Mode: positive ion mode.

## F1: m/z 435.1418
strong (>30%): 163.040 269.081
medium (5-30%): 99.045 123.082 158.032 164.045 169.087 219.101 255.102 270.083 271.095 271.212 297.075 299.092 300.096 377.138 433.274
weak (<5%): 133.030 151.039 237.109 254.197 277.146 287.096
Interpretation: Low-mass fragments fit 123.082 C8H11O+. Tentative formulas, best first: C21H27N2O4S2+ (score 0.09, explains 89%). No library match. It comes off at 299 s.

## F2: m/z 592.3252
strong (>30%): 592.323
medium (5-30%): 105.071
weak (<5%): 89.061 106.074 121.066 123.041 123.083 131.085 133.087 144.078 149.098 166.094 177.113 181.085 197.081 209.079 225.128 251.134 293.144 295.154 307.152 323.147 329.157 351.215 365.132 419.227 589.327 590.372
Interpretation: Low-mass fragments fit 149.098 C10H13O+, 105.071 C8H9+, 89.061 C4H9O2+. No confident formula. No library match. It comes off at 311 s.

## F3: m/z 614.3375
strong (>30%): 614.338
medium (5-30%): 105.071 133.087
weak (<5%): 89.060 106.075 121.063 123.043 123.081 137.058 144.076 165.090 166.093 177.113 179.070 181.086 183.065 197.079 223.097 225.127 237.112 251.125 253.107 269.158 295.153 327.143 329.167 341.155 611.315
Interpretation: Low-mass fragments fit 105.071 C8H9+, 89.060 C4H9O2+. No confident formula. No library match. It comes off at 310 s.

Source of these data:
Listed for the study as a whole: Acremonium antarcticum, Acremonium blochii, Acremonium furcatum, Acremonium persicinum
Acquired on: impact HD
Preparation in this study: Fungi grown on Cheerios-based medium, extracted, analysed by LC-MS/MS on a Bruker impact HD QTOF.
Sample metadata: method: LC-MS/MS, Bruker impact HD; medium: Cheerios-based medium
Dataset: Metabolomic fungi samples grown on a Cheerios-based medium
